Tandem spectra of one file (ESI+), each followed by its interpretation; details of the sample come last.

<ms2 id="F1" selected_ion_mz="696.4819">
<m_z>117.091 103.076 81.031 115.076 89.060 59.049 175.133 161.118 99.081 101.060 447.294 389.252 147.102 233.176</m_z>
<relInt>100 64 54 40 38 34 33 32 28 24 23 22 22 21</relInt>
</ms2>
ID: Small ions: 161.118 C8H17O3+, 147.102 C7H15O3+, 117.091 C6H13O2+, 115.076 C6H11O2+, 103.076 C5H11O2+, 101.060 C5H9O2+, 99.081 C6H11O+, 89.060 C4H9O2+, 59.049 C3H7O+. No formula scored well. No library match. tR 30.8 min.

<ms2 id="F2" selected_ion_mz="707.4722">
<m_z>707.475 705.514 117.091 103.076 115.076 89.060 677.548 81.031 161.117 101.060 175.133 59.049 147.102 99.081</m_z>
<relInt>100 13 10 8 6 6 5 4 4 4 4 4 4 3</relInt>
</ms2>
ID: Small ions: 161.117 C8H17O3+, 147.102 C7H15O3+, 117.091 C6H13O2+, 115.076 C6H11O2+, 103.076 C5H11O2+, 101.060 C5H9O2+, 99.081 C6H11O+, 89.060 C4H9O2+, 59.049 C3H7O+. No formula scored well. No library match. tR 30.8 min.

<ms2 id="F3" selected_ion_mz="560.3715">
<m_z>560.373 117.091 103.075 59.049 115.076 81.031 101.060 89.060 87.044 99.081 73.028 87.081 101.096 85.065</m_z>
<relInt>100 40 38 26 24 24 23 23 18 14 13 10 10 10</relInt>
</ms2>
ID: Small ions: 117.091 C6H13O2+, 115.076 C6H11O2+, 103.075 C5H11O2+, 101.096 C6H13O+, 101.060 C5H9O2+, 99.081 C6H11O+, 89.060 C4H9O2+, 87.081 C5H11O+, 87.044 C4H7O2+, 85.065 C5H9O+, 73.028 C3H5O2+, 59.049 C3H7O+. No formula scored well. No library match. tR 30.8 min.

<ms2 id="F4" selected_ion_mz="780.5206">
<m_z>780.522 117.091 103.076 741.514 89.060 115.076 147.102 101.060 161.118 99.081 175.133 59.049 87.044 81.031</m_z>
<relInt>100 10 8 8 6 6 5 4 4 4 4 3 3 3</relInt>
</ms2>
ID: Small ions: 161.118 C8H17O3+, 147.102 C7H15O3+, 117.091 C6H13O2+, 115.076 C6H11O2+, 103.076 C5H11O2+, 101.060 C5H9O2+, 99.081 C6H11O+, 89.060 C4H9O2+, 87.044 C4H7O2+, 59.049 C3H7O+. No formula scored well. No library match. tR 30.8 min.

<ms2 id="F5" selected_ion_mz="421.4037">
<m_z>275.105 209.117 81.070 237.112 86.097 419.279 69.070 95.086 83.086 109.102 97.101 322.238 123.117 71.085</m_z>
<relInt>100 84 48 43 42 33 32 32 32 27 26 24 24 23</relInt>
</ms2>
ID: Small ions: 123.117 C9H15+, 97.101 C7H13+, 95.086 C7H11+, 83.086 C6H11+, 81.070 C6H9+, 71.085 C5H11+, 69.070 C5H9+. No formula scored well. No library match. tR 30.9 min.

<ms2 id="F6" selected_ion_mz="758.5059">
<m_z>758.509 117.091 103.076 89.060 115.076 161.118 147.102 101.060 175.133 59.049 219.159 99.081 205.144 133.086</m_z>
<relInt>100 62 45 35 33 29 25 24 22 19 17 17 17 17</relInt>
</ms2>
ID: Small ions: 161.118 C8H17O3+, 147.102 C7H15O3+, 133.086 C6H13O3+, 117.091 C6H13O2+, 115.076 C6H11O2+, 103.076 C5H11O2+, 101.060 C5H9O2+, 99.081 C6H11O+, 89.060 C4H9O2+, 59.049 C3H7O+. Tentative formulas, best first: C40H72NO12+, score 0.26. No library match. tR 31.0 min.

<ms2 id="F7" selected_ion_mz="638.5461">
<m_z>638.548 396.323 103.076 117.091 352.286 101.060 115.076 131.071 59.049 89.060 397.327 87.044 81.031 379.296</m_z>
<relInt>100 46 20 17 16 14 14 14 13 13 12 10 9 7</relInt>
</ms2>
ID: Small ions: 131.071 C6H11O3+, 117.091 C6H13O2+, 115.076 C6H11O2+, 103.076 C5H11O2+, 101.060 C5H9O2+, 89.060 C4H9O2+, 87.044 C4H7O2+, 59.049 C3H7O+. Tentative formulas, best first: C37H72N3O5+, score 0.30. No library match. tR 31.0 min.

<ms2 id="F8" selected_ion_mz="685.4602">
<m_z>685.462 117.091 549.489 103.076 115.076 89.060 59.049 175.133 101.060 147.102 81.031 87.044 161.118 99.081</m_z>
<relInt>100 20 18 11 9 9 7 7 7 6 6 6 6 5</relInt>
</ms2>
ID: Small ions: 161.118 C8H17O3+, 147.102 C7H15O3+, 117.091 C6H13O2+, 115.076 C6H11O2+, 103.076 C5H11O2+, 101.060 C5H9O2+, 99.081 C6H11O+, 89.060 C4H9O2+, 87.044 C4H7O2+, 59.049 C3H7O+. No formula scored well. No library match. tR 31.1 min.

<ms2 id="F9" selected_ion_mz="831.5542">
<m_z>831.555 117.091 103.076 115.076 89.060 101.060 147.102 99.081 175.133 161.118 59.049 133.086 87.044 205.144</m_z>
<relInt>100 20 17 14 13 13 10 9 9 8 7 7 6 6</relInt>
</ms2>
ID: Small ions: 161.118 C8H17O3+, 147.102 C7H15O3+, 133.086 C6H13O3+, 117.091 C6H13O2+, 115.076 C6H11O2+, 103.076 C5H11O2+, 101.060 C5H9O2+, 99.081 C6H11O+, 89.060 C4H9O2+, 87.044 C4H7O2+, 59.049 C3H7O+. No formula scored well. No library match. tR 31.2 min.

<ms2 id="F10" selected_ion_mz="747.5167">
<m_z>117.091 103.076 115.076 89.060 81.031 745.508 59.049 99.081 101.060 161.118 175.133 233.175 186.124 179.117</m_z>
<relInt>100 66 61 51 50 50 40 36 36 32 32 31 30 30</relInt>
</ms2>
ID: Small ions: 161.118 C8H17O3+, 117.091 C6H13O2+, 115.076 C6H11O2+, 103.076 C5H11O2+, 101.060 C5H9O2+, 99.081 C6H11O+, 89.060 C4H9O2+, 59.049 C3H7O+. No formula scored well. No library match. tR 31.2 min.

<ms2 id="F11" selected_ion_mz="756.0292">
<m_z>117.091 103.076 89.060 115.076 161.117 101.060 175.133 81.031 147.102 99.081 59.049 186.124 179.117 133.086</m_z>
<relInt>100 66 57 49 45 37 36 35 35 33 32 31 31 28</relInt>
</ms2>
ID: Small ions: 161.117 C8H17O3+, 147.102 C7H15O3+, 133.086 C6H13O3+, 117.091 C6H13O2+, 115.076 C6H11O2+, 103.076 C5H11O2+, 101.060 C5H9O2+, 99.081 C6H11O+, 89.060 C4H9O2+, 59.049 C3H7O+. No formula scored well. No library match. tR 31.3 min.

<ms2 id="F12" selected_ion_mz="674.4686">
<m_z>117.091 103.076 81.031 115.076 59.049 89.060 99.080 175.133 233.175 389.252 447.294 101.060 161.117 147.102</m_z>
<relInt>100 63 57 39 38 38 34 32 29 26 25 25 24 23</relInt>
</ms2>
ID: Small ions: 161.117 C8H17O3+, 147.102 C7H15O3+, 117.091 C6H13O2+, 115.076 C6H11O2+, 103.076 C5H11O2+, 101.060 C5H9O2+, 99.080 C6H11O+, 89.060 C4H9O2+, 59.049 C3H7O+. No formula scored well. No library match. tR 31.3 min.

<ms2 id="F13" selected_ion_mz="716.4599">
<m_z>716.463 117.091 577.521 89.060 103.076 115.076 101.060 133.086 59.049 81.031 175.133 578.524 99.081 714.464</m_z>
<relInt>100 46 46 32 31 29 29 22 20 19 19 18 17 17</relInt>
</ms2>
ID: Small ions: 133.086 C6H13O3+, 117.091 C6H13O2+, 115.076 C6H11O2+, 103.076 C5H11O2+, 101.060 C5H9O2+, 99.081 C6H11O+, 89.060 C4H9O2+, 59.049 C3H7O+. No formula scored well. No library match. tR 31.4 min.

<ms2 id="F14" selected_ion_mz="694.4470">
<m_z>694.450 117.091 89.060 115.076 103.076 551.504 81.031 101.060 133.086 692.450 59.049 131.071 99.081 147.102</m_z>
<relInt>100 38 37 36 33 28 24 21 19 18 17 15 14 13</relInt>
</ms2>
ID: Small ions: 147.102 C7H15O3+, 133.086 C6H13O3+, 131.071 C6H11O3+, 117.091 C6H13O2+, 115.076 C6H11O2+, 103.076 C5H11O2+, 101.060 C5H9O2+, 99.081 C6H11O+, 89.060 C4H9O2+, 59.049 C3H7O+. No formula scored well. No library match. tR 31.4 min.

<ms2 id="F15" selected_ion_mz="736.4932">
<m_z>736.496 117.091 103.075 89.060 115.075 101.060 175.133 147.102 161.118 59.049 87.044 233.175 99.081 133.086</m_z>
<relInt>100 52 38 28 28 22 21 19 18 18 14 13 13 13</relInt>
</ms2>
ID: Small ions: 161.118 C8H17O3+, 147.102 C7H15O3+, 133.086 C6H13O3+, 117.091 C6H13O2+, 115.075 C6H11O2+, 103.075 C5H11O2+, 101.060 C5H9O2+, 99.081 C6H11O+, 89.060 C4H9O2+, 87.044 C4H7O2+, 59.049 C3H7O+. No formula scored well. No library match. tR 31.5 min.

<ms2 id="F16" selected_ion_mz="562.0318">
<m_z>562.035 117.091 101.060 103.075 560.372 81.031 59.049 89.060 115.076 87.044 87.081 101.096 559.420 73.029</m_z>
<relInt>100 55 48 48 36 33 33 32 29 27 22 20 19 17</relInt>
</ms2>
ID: Small ions: 117.091 C6H13O2+, 115.076 C6H11O2+, 103.075 C5H11O2+, 101.096 C6H13O+, 101.060 C5H9O2+, 89.060 C4H9O2+, 87.081 C5H11O+, 87.044 C4H7O2+, 73.029 C3H5O2+, 59.049 C3H7O+. No formula scored well. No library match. tR 31.5 min.

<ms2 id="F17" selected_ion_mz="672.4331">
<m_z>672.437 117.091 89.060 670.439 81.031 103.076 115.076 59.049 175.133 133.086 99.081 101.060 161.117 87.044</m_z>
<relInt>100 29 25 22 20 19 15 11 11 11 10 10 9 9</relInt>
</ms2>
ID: Small ions: 161.117 C8H17O3+, 133.086 C6H13O3+, 117.091 C6H13O2+, 115.076 C6H11O2+, 103.076 C5H11O2+, 101.060 C5H9O2+, 99.081 C6H11O+, 89.060 C4H9O2+, 87.044 C4H7O2+, 59.049 C3H7O+. No formula scored well. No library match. tR 31.6 min.

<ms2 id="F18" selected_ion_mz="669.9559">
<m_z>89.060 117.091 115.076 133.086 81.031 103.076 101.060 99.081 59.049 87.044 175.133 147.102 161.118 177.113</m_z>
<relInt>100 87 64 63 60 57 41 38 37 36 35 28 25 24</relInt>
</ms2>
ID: Small ions: 161.118 C8H17O3+, 147.102 C7H15O3+, 133.086 C6H13O3+, 117.091 C6H13O2+, 115.076 C6H11O2+, 103.076 C5H11O2+, 101.060 C5H9O2+, 99.081 C6H11O+, 89.060 C4H9O2+, 87.044 C4H7O2+, 59.049 C3H7O+. No formula scored well. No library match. tR 31.6 min.

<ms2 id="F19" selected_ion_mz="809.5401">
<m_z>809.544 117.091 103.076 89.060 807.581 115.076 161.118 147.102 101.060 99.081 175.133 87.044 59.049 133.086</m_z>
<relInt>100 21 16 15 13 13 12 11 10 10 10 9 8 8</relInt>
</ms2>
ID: Small ions: 161.118 C8H17O3+, 147.102 C7H15O3+, 133.086 C6H13O3+, 117.091 C6H13O2+, 115.076 C6H11O2+, 103.076 C5H11O2+, 101.060 C5H9O2+, 99.081 C6H11O+, 89.060 C4H9O2+, 87.044 C4H7O2+, 59.049 C3H7O+. No formula scored well. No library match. tR 31.7 min.

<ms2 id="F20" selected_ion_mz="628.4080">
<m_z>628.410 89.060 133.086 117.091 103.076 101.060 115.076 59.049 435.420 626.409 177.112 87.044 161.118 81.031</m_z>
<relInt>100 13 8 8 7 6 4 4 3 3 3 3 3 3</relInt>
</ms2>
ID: Small ions: 161.118 C8H17O3+, 133.086 C6H13O3+, 117.091 C6H13O2+, 115.076 C6H11O2+, 103.076 C5H11O2+, 101.060 C5H9O2+, 89.060 C4H9O2+, 87.044 C4H7O2+, 59.049 C3H7O+. No formula scored well. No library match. tR 31.7 min.

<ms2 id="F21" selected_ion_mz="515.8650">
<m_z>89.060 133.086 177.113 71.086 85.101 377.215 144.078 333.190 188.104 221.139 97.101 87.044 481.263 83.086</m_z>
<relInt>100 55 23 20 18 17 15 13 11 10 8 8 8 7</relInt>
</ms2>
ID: Small ions: 133.086 C6H13O3+, 97.101 C7H13+, 89.060 C4H9O2+, 87.044 C4H7O2+, 85.101 C6H13+, 83.086 C6H11+, 71.086 C5H11+. No formula scored well. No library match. tR 32.3 min.

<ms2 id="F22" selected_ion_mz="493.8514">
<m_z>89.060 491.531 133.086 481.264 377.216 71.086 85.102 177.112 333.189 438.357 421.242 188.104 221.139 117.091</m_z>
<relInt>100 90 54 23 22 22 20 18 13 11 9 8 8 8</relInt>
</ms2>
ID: Small ions: 133.086 C6H13O3+, 89.060 C4H9O2+, 85.102 C6H13+, 71.086 C5H11+. No formula scored well. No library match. tR 32.4 min.

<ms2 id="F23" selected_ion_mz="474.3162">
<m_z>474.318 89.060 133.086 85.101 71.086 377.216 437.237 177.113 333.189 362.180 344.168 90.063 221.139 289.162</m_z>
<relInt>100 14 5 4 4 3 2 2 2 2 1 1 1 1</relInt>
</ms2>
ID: Small ions: 133.086 C6H13O3+, 89.060 C4H9O2+, 85.101 C6H13+, 71.086 C5H11+. No formula scored well. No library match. tR 32.5 min.

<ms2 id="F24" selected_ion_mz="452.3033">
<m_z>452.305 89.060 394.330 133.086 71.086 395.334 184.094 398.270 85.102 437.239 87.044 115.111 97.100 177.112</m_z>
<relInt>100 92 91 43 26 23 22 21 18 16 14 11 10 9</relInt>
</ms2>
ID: Small ions: 133.086 C6H13O3+, 89.060 C4H9O2+, 87.044 C4H7O2+, 85.102 C6H13+, 71.086 C5H11+. No formula scored well. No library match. tR 32.5 min.

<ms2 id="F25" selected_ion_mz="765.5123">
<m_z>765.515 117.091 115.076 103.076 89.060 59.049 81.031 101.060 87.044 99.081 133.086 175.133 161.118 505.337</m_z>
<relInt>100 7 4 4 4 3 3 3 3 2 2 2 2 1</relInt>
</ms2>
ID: Tentatively CCCCCCCCCCCCCCCCOCCOCCOCCOCCOCCOCCOCCOCCOCCOCCOCCO or a related isomer (C38H78O12, [M+K]+). Class: Organooxygen compounds. Another ion of the same compound would help confirm this. tR 32.8 min.
Peaks:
- 59.049 = C3H7O+
- 87.044 = C4H7O2+
- 89.060 = C4H9O2+
- 99.081 = C6H11O+
- 101.060 = C5H9O2+
- 103.076 = C5H11O2+
- 115.076 = C6H11O2+
- 117.091 = C6H13O2+
- 133.086 = C6H13O3+
- 161.118 = C8H17O3+
- 175.133 = C9H19O3+
- 765.515 = precursor

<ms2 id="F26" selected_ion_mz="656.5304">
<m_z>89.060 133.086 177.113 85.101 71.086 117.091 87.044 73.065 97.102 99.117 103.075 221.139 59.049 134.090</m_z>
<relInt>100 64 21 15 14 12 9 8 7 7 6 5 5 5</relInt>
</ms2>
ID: Tentatively CCCCCCCCCCCCCCCCOCCOCCOCCOCCOCCOCCOCCOCCOCCO or a related isomer (C34H70O10, [M+NH4]+). Class: Organooxygen compounds. tR 33.0 min.
Peaks:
- 59.049 = C3H7O+
- 71.086 = C5H11+
- 73.065 = C4H9O+
- 85.101 = C6H13+
- 87.044 = C4H7O2+
- 97.102 = C7H13+
- 99.117 = C7H15+
- 103.075 = C5H11O2+
- 117.091 = C6H13O2+
Candidates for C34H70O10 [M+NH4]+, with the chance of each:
- 0.64 CCCCCCCCCCCCCCCCOCCOCCOCCOCCOCCOCCOCCOCCOCCO
- 0.36 something else

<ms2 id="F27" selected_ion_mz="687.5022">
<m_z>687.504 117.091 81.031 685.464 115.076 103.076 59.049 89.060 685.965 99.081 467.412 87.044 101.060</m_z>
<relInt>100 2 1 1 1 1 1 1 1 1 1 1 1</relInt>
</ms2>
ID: C36H72NaO10+; most likely C36H72O10 as [M+Na]+. No structure assigned. Another ion of the same compound would help confirm this. tR 33.2 min.
Peaks:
- 59.049 = C3H7O+
- 81.031 = C3H6NaO+
- 87.044 = C4H7O2+
- 99.081 = C6H11O+
- 101.060 = C5H9O2+
- 103.076 = C5H11O2+
- 115.076 = C6H11O2+
- 117.091 = C6H13O2+
- 467.412 = C29H55O4+
- 687.504 = precursor

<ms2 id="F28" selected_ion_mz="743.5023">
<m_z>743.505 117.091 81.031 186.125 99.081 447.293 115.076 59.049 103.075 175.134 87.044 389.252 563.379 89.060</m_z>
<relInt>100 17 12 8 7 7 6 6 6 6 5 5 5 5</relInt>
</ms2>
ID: Small ions: 117.091 C6H13O2+, 115.076 C6H11O2+, 103.075 C5H11O2+, 99.081 C6H11O+, 89.060 C4H9O2+, 87.044 C4H7O2+, 59.049 C3H7O+. No formula scored well. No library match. tR 33.7 min.

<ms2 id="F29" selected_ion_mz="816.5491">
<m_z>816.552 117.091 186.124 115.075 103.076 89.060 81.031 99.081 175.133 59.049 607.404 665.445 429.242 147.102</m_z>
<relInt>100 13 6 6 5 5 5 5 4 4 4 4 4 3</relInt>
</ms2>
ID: Small ions: 147.102 C7H15O3+, 117.091 C6H13O2+, 115.075 C6H11O2+, 103.076 C5H11O2+, 99.081 C6H11O+, 89.060 C4H9O2+, 59.049 C3H7O+. No formula scored well. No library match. tR 33.8 min.

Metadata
Organism or sample type: Streptomyces
MS platform: maXis
Preparation in this study: Cultures grown in DMBgly, KsB, MM9 or R4 media; extracts analysed by LC-MS/MS on a maXis qTOF.
Medium: R4
Strain: SW4
Title: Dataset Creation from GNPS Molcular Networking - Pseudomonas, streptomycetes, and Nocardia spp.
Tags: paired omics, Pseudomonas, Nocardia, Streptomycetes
